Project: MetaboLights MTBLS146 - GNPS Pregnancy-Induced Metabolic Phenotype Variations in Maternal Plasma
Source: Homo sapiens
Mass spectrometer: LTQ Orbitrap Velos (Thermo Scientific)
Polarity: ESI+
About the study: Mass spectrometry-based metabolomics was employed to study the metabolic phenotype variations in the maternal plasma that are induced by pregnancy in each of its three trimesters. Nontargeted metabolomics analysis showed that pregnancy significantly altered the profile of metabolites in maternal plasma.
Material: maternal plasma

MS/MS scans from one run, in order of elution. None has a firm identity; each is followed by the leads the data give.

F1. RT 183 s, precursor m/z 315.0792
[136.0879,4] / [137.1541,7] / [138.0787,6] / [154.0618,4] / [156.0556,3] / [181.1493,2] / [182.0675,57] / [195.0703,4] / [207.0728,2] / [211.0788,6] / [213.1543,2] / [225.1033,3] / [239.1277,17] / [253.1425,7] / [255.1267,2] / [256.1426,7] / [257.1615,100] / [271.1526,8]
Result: Tentative composition C10H16N2NaO8+. This scan alone may not settle the call. Some main peaks are unassigned, so the spectrum may be mixed.

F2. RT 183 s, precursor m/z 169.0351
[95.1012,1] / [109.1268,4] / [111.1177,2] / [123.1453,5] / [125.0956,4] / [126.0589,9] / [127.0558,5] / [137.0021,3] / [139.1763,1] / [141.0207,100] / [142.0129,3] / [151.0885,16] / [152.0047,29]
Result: Tentative composition C5H5N4O3+. This scan alone may not settle the call. Some main peaks are unassigned, so the spectrum may be mixed.

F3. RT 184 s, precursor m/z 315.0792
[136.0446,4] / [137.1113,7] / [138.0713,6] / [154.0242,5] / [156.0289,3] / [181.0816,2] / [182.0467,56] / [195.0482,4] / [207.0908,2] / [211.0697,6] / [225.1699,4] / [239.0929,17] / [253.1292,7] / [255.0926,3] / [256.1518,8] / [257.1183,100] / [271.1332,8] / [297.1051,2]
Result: Tentative composition C10H16N2NaO8+. This scan alone may not settle the call. Some main peaks are unassigned, so the spectrum may be mixed.

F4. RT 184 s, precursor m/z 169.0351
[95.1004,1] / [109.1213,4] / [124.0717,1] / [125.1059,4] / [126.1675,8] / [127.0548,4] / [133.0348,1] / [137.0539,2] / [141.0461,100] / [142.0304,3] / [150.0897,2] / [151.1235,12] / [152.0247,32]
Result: Tentative composition C5H5N4O3+. This scan alone may not settle the call. Some main peaks are unassigned, so the spectrum may be mixed.

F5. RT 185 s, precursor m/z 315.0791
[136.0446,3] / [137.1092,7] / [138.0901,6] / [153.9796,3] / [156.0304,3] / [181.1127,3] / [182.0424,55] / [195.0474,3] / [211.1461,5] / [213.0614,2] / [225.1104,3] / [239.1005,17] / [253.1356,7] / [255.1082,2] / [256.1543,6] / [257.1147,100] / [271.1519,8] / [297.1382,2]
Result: Tentative composition C10H16N2NaO8+. This scan alone may not settle the call. Some main peaks are unassigned, so the spectrum may be mixed.

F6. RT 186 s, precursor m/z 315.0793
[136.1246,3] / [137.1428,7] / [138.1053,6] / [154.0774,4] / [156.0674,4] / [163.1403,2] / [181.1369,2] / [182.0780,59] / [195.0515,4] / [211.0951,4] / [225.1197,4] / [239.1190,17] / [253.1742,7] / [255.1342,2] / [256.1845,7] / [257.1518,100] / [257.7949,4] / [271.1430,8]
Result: Tentative composition C10H16N2NaO8+. This scan alone may not settle the call. Some main peaks are unassigned, so the spectrum may be mixed.

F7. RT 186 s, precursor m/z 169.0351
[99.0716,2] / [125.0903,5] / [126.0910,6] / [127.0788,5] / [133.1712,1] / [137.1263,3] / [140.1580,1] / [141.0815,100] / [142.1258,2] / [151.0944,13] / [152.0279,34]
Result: Tentative composition C5H5N4O3+. This scan alone may not settle the call. Some main peaks are unassigned, so the spectrum may be mixed.

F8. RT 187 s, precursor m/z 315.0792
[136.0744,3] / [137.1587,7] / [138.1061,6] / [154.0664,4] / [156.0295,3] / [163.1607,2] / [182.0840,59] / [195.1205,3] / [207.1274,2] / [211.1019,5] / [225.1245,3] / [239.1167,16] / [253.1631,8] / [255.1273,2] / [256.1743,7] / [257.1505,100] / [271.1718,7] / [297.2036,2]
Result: Tentative composition C10H16N2NaO8+. This scan alone may not settle the call. Some main peaks are unassigned, so the spectrum may be mixed.

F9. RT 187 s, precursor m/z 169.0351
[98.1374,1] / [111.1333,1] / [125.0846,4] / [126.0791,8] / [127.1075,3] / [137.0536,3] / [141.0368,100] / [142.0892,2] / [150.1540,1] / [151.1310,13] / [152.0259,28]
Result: Tentative composition C5H5N4O3+. This scan alone may not settle the call.

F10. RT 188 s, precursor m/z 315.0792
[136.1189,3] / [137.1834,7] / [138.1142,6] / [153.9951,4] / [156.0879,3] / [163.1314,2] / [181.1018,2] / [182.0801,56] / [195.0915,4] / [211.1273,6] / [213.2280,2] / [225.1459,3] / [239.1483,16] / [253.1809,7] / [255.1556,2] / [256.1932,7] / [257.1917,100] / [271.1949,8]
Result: Tentative composition C10H16N2NaO8+. This scan alone may not settle the call. Some main peaks are unassigned, so the spectrum may be mixed.

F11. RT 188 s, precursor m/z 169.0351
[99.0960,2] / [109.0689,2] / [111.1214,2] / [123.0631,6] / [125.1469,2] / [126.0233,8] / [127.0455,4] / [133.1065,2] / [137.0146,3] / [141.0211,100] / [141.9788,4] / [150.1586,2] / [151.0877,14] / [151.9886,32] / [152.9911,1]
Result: Tentative composition C5H5N4O3+. This scan alone may not settle the call. Some main peaks are unassigned, so the spectrum may be mixed.

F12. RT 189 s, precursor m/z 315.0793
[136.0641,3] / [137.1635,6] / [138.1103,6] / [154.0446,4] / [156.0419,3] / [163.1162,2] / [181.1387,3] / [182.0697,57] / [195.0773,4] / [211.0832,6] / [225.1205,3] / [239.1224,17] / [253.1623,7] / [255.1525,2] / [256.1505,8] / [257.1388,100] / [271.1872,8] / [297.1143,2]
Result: Tentative composition C10H16N2NaO8+. This scan alone may not settle the call. Some main peaks are unassigned, so the spectrum may be mixed.

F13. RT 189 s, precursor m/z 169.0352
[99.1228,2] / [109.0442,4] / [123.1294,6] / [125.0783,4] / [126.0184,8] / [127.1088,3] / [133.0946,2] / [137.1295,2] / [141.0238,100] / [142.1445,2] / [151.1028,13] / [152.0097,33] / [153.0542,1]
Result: Tentative composition C5H5N4O3+. This scan alone may not settle the call. Some main peaks are unassigned, so the spectrum may be mixed.

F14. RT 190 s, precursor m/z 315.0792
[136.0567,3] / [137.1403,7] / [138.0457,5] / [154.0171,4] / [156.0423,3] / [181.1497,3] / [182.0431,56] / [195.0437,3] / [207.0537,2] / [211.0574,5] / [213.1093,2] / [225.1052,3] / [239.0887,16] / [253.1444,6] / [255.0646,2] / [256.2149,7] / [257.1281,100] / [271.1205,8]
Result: Tentative composition C10H16N2NaO8+. This scan alone may not settle the call. Some main peaks are unassigned, so the spectrum may be mixed.

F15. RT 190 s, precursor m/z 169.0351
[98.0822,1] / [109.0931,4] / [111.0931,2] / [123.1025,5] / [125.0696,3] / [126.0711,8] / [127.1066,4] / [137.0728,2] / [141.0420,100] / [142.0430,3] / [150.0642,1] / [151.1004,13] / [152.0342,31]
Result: Likely Uric acid, O=c1[nH]c(=O)c2[nH]c(O)nc2[nH]1 (C5H4N4O3, [M+H]+). This scan alone may not settle the call.
Ranked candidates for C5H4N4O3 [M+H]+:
- Uric acid, O=c1[nH]c(=O)c2[nH]c(O)nc2[nH]1, p=0.79
- none of these, p=0.21
Assigned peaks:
- 141.0420 C4H5N4O2+ (CO lost)

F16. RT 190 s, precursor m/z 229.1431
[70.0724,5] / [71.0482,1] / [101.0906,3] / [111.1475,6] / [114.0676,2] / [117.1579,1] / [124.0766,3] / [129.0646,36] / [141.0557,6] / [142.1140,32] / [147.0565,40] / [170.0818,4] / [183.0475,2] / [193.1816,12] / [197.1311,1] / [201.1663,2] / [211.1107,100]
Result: Ion formula C12H21O4+; adduct and structure open. This scan alone may not settle the call. Some main peaks are unassigned, so the spectrum may be mixed.

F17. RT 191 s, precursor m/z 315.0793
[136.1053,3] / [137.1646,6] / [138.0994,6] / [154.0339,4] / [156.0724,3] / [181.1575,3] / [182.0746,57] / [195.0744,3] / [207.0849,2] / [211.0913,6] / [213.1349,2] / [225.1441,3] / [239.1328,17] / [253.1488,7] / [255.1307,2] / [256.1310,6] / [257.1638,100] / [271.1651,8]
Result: Tentative composition C10H16N2NaO8+. This scan alone may not settle the call. Some main peaks are unassigned, so the spectrum may be mixed.

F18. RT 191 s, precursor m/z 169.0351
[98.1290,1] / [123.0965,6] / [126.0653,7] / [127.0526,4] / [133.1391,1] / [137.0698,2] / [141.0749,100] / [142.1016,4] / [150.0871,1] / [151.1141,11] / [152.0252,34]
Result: Ion formula C5H5N4O3+; adduct and structure open. This scan alone may not settle the call. Some main peaks are unassigned, so the spectrum may be mixed.

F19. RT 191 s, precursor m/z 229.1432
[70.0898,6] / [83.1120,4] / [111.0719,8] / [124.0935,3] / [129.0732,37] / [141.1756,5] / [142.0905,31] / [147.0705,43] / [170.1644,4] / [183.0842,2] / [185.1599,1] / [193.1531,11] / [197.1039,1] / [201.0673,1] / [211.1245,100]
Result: Ion formula C12H21O4+; adduct and structure open. This scan alone may not settle the call. Some main peaks are unassigned, so the spectrum may be mixed.

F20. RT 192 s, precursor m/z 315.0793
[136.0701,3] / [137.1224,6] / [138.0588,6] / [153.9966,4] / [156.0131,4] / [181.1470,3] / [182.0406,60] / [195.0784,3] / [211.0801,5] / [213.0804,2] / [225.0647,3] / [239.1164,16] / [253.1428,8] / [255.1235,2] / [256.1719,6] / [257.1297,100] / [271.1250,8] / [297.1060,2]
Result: Tentative composition C10H16N2NaO8+. This scan alone may not settle the call. Some main peaks are unassigned, so the spectrum may be mixed.

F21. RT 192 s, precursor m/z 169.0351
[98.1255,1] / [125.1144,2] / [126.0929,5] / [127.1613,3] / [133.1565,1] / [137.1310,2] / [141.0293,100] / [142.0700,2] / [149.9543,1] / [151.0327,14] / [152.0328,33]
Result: Ion formula C5H5N4O3+; adduct and structure open. This scan alone may not settle the call.

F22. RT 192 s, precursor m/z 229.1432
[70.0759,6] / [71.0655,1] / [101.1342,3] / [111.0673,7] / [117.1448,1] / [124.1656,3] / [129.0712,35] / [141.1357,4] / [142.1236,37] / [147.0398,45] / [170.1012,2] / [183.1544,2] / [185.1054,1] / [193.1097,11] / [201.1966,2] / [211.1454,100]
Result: Ion formula C12H21O4+; adduct and structure open. This scan alone may not settle the call. Some main peaks are unassigned, so the spectrum may be mixed.

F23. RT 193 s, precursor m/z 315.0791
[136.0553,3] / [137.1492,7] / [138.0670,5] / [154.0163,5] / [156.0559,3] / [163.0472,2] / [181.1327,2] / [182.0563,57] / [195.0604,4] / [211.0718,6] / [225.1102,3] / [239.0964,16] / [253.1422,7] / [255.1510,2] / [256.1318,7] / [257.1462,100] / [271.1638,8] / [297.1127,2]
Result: Tentative composition C10H16N2NaO8+. This scan alone may not settle the call. Some main peaks are unassigned, so the spectrum may be mixed.

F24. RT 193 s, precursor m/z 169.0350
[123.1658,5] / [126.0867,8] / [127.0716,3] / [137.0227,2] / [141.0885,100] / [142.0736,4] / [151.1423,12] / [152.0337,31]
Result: Ion formula C5H5N4O3+; adduct and structure open. This scan alone may not settle the call. Some main peaks are unassigned, so the spectrum may be mixed.

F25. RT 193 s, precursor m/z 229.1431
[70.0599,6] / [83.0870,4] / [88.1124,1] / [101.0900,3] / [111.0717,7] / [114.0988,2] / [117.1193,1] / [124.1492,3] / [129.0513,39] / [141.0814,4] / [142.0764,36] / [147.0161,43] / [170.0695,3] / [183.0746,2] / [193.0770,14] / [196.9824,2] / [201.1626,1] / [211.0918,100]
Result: Tentative composition C12H21O4+. This scan alone may not settle the call. Some main peaks are unassigned, so the spectrum may be mixed.
